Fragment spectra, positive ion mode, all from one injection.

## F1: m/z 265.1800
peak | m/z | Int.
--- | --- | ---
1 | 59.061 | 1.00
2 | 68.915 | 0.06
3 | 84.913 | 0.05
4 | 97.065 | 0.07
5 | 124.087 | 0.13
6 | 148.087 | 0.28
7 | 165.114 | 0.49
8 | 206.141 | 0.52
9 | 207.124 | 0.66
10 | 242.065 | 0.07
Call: Formula: undetermined. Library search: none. tR 2.6 min.

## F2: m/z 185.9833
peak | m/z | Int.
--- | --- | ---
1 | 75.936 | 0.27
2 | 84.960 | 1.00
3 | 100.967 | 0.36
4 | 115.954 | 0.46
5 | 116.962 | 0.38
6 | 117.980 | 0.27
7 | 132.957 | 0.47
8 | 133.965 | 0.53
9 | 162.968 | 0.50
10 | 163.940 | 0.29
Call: Likely inorganic or metal-containing ion. tR 2.4 min.

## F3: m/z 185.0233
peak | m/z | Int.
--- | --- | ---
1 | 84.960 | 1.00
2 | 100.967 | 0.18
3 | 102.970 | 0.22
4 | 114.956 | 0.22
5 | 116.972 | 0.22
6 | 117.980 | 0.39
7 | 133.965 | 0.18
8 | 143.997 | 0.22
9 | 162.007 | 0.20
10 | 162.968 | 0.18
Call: Likely inorganic or metal-containing ion. tR 2.1 min.

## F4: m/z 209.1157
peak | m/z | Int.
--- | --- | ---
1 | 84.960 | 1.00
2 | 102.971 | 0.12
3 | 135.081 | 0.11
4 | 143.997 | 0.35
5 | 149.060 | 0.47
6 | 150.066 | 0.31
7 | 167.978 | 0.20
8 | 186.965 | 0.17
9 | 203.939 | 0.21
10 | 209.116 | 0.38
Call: Formula: undetermined. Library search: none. tR 2.7 min.

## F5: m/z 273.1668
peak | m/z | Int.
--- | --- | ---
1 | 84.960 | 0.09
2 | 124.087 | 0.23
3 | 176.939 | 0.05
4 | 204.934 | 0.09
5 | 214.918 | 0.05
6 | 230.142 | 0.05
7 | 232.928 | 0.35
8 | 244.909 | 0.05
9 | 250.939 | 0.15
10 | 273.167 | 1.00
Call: Likely inorganic or metal-containing ion. tR 2.5 min.

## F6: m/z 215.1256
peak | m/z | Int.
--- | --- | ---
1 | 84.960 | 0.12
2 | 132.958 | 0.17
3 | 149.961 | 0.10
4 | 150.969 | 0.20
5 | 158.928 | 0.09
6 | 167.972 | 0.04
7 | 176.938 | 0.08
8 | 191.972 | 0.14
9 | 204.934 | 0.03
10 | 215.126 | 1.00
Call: Likely inorganic or metal-containing ion. tR 2.3 min.

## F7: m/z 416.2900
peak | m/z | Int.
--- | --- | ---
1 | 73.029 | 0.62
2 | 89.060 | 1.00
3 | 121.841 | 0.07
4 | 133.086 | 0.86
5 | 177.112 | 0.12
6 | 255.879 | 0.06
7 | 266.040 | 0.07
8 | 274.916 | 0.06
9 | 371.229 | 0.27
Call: Formula: undetermined. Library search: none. tR 2.3 min.

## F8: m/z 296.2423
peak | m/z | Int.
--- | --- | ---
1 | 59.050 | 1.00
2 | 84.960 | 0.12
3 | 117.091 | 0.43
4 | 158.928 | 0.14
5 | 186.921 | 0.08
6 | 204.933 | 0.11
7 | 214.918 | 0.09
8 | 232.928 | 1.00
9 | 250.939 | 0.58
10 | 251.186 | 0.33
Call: Ion C14H34NO5+, likely [M+NH4]+ of C14H30O5; structure open. Much of the strong signal is not assigned to this ion. tR 2.6 min.

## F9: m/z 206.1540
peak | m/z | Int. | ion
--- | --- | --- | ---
1 | 58.066 | 0.18 | C3H8N+ (C10H12O lost)
2 | 119.086 | 0.19 | C9H11+ (C4H9NO lost)
3 | 141.978 | 0.17 | 
4 | 147.081 | 1.00 | C10H11O+ (C3H9N lost)
5 | 148.086 | 0.07 | 
6 | 155.977 | 0.06 | 
7 | 158.977 | 0.13 | 
8 | 181.993 | 0.06 | 
9 | 182.994 | 0.07 | 
10 | 206.154 | 0.87 | precursor
Call: Best ion formula, uncertain: C13H20NO+. This spectrum alone may not be enough to confirm it. tR 2.3 min.

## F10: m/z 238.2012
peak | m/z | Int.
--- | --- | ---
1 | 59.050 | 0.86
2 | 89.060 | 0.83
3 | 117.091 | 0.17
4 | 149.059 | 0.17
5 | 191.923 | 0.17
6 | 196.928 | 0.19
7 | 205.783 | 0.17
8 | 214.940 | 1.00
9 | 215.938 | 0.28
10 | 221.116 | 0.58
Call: Best ion formula, uncertain: C11H28NO4+. This scan alone may not settle the call. tR 2.1 min.

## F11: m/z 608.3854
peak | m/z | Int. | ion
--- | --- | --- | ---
1 | 87.044 | 0.14 | C4H7O2+
2 | 89.060 | 1.00 | C4H9O2+
3 | 131.071 | 0.04 | 
4 | 133.086 | 0.60 | C6H13O3+
5 | 177.112 | 0.13 | C8H17O4+
6 | 184.060 | 0.03 | 
7 | 206.895 | 0.04 | 
8 | 497.443 | 0.04 | 
9 | 532.126 | 0.04 | 
10 | 586.217 | 0.04 | 
Call: Tentatively HO-PEG13-OH, OCCOCCOCCOCCOCCOCCOCCOCCOCCOCCOCCOCCOCCO (C26H54O14, [M+NH4]+). Class: Organooxygen compounds. tR 2.3 min.
Candidates for C26H54O14 [M+NH4]+, with the chance of each: HO-PEG13-OH, OCCOCCOCCOCCOCCOCCOCCOCCOCCOCCOCCOCCOCCO: 0.64 | other: 0.36

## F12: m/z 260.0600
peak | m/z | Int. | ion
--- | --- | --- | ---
1 | 58.066 | 0.20 | C3H8N+
2 | 84.960 | 0.03 | CH3Cl2+ (C11H13NO lost)
3 | 118.041 | 0.10 | C5H9ClN+ (C7H7ClO lost)
4 | 154.942 | 0.08 | 
5 | 172.953 | 0.20 | 
6 | 172.992 | 0.19 | C8H7Cl2+ (C4H9NO lost)
7 | 195.968 | 0.10 | 
8 | 200.987 | 0.20 | C9H7Cl2O+ (C3H9N lost)
9 | 237.909 | 0.08 | 
10 | 260.060 | 1.00 | precursor
Call: Composition C12H16Cl2NO+; not identified further. tR 2.4 min.
Candidates for C12H16Cl2NO [M]+, with the chance of each: C[N+](C)(C)Cc1ccc(C(=O)C(Cl)Cl)cc1 (in silico): 0.11 | CC(C(=O)c1ccc(Cl)c(Cl)c1)[N+](C)(C)C (in silico): 0.05 | other: 0.84

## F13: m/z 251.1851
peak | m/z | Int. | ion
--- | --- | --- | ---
1 | 57.034 | 0.04 | C3H5O+ (C9H22O4 lost)
2 | 59.050 | 1.00 | C3H7O+ (C9H20O4 lost)
3 | 84.960 | 0.04 | 
4 | 117.091 | 0.20 | C6H13O2+ (C6H14O3 lost)
5 | 121.069 | 0.03 | 
6 | 133.970 | 0.03 | 
7 | 195.037 | 0.03 | 
8 | 203.938 | 0.05 | 
9 | 227.939 | 0.10 | 
10 | 233.081 | 0.03 | 
Call: Tentatively Tetrapropylene glycol, CC(O)COC(C)COC(C)COC(C)CO (C12H26O5, [M+H]+). tR 2.6 min.
Candidates for C12H26O5 [M+H]+, with the chance of each: Tetrapropylene glycol, CC(O)COC(C)COC(C)COC(C)CO: 0.55 | CC(O)COC(C)COCC(C)OCC(C)O: 0.04 | other: 0.41

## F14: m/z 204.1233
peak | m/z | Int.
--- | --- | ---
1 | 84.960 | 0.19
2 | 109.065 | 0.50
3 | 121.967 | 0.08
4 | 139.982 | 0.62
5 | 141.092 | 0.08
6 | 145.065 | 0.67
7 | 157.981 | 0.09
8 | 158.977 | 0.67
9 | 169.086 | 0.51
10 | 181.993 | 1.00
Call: Best ion formula, uncertain: C9H18NO4+. Much of the strong signal is not assigned to this ion. tR 2.1 min.

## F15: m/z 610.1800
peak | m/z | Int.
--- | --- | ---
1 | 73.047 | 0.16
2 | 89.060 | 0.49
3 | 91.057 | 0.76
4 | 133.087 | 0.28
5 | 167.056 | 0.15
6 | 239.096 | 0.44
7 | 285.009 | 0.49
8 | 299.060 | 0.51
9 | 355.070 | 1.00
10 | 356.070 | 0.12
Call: Likely siloxane background ion. tR 2.3 min.

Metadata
Acquired on: Q-Exactive plus
Run type: blank
Dataset: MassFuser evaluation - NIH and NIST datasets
